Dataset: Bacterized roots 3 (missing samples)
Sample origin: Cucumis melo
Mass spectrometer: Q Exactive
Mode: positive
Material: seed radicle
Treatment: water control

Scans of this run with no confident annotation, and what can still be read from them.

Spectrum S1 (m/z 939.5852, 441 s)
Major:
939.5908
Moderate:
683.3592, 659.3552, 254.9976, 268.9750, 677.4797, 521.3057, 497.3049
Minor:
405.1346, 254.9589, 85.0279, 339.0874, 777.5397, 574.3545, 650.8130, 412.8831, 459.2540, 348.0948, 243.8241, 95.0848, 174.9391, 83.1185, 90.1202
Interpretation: Fragments with one fitting formula: 95.0848 C7H11+, 85.0279 C4H5O2+.

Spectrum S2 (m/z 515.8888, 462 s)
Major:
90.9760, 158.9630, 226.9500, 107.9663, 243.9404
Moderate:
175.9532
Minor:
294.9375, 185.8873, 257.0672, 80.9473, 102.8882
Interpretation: Likely inorganic or metal-containing ion. (p = 0.80)

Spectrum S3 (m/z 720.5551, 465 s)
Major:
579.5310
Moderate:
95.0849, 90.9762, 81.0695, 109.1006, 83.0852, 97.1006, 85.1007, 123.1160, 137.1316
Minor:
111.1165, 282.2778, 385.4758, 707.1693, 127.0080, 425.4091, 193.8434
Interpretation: Tentative formulas, best first: C39H78NO10+, score 0.22. Fragments with one fitting formula: 137.1316 C10H17+, 123.1160 C9H15+, 109.1006 C8H13+, 97.1006 C7H13+, 95.0849 C7H11+, 85.1007 C6H13+, 83.0852 C6H11+, 81.0695 C6H9+.
